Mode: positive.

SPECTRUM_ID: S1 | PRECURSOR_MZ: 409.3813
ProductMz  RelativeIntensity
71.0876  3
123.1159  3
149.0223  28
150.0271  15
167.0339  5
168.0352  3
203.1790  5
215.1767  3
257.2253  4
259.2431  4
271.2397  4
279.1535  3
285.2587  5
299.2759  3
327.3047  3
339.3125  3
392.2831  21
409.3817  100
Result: Tentative composition C30H49+. The call may need more than this one scan. Observed at 10.1 min.

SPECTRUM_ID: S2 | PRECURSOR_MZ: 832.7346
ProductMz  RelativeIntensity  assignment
532.4932  4  C31H66NO5+
533.4927  100  C35H65O3+
535.4731  14  C34H63O4+
537.4937  3
547.4751  13  C35H63O4+
549.5427  7
550.5411  7
551.5040  6  C35H67O4+
559.4722  17  C36H63O4+
561.4854  41  C36H65O4+
573.4878  5  C37H65O4+
575.5068  18  C37H67O4+
577.5302  3
587.5031  4
603.5314  53  C39H71O4+
814.8086  5
815.8595  7
Result: Tentative composition C52H98NO6+. Observed at 10.1 min.

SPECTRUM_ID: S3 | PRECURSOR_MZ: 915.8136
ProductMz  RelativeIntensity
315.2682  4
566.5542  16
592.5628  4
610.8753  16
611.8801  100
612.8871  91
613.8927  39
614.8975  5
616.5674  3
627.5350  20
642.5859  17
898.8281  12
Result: Tentative composition C57H107N2O6+. This ion alone may not settle the call. Some main peaks are unassigned, so the spectrum may be mixed. Observed at 10.5 min.

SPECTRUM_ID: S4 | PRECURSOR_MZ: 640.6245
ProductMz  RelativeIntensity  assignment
339.2924  6
339.3286  2
340.2959  9
341.3068  5  C21H41O3+
353.3468  11
367.3556  44  C24H47O2+
381.3658  12
395.3889  8  C26H51O2+
521.5276  32  C35H69O2+
525.4778  7
525.4969  2
535.5576  2
605.5501  16
605.5950  2
605.6348  12
623.5720  7
623.6078  3
640.6254  100  C40H82NO4+ (precursor)
Result: Tentative composition C40H82NO4+. The call may need more than this one scan. Confidence 0.54. Observed at 9.8 min.

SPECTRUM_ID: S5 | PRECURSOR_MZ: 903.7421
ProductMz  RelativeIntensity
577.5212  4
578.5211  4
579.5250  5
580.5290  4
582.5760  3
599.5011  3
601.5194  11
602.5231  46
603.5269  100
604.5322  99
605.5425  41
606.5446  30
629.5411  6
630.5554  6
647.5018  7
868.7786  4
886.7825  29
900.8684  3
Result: Composition C57H100NaO6+; not identified further. This ion alone may not settle the call. Observed at 10.4 min.

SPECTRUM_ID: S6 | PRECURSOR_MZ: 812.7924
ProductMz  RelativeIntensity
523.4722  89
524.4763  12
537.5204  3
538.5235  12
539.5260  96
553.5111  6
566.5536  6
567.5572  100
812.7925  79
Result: Tentative composition C51H104NO5+. What was isolated is the M+2 isotope of that ion. Confidence 0.58. Observed at 10.3 min.

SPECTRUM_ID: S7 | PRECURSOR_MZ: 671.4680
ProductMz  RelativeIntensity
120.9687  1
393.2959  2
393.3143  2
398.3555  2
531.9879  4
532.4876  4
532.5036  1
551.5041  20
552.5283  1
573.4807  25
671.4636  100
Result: Tentative composition C37H68O8P+. Observed at 9.7 min.

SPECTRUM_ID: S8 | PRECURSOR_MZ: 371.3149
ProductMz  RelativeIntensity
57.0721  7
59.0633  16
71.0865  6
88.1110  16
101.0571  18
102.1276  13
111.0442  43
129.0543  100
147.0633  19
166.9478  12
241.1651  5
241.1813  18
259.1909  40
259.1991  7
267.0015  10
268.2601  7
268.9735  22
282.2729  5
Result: Small ions: 102.1276 C6H16N+, 88.1110 C5H14N+, 71.0865 C5H11+. Formula: undetermined. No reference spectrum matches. Observed at 10.2 min.

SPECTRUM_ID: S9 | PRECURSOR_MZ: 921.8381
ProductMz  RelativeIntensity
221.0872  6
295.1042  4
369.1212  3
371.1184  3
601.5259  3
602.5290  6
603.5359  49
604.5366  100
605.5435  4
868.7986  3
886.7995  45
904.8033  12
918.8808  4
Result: Tentative composition C57H110NO7+. Class: Glycerolipids. What was isolated is the M+1 isotope of that ion. Confidence 0.84. Observed at 9.7 min.

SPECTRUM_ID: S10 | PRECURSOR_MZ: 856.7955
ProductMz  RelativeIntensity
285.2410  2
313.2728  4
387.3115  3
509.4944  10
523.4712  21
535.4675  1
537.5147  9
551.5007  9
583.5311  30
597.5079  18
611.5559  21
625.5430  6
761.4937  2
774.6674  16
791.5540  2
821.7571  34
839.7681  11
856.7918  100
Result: Mass differences fit NH3 to 839.7681, H2O + NH3 to 821.7571. Formula: undetermined. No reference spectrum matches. Observed at 10.0 min.

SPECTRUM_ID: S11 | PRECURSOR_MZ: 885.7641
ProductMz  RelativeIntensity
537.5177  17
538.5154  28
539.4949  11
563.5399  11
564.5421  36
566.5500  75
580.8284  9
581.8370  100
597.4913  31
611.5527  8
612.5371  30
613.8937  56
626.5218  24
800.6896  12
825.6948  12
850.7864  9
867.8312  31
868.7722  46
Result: Tentative composition C55H101N2O6+. This ion alone may not settle the call. Observed at 10.1 min.

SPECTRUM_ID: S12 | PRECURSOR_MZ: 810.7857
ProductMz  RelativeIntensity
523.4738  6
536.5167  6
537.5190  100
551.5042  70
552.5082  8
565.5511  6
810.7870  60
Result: Tentative composition C51H102NO5+. What was isolated is the M+2 isotope of that ion. Observed at 10.3 min.

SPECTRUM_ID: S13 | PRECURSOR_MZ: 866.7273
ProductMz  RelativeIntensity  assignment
313.2736  5  C19H37O3+
451.3772  11  C28H51O4+
467.3730  14  C28H51O5+
521.4554  4
551.5032  100  C35H67O4+
575.5035  57  C37H67O4+
577.5186  3
593.5135  80  C37H69O5+
849.7557  18
Result: Ion C55H96NO6+, likely [M+NH4]+ of C55H92O6; structure open. Class: Glycerolipids. Confidence 0.90. Observed at 9.8 min.

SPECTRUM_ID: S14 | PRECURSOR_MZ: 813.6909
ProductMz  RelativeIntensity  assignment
184.0742  5  C5H15NO4P+
523.4749  6
524.4760  100
525.4798  4
539.5247  54
540.5295  54
567.5562  51
568.5596  71
628.5322  4
Result: Tentative composition C47H94N2O6P+. A better scan would help confirm this. Confidence 0.69. Observed at 10.2 min.

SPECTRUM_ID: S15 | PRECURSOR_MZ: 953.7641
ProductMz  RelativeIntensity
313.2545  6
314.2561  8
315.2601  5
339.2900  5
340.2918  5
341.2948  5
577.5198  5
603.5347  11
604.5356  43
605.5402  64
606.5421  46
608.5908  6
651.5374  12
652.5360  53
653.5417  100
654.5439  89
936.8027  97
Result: Tentative composition C61H102NaO6+. This ion alone may not settle the call. Observed at 10.4 min.

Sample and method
Sample origin: Mus musculus
Material: macrophages
Treatment: palmitate + oleate
Method: QTOF positive mode
Genotype: wild type
Data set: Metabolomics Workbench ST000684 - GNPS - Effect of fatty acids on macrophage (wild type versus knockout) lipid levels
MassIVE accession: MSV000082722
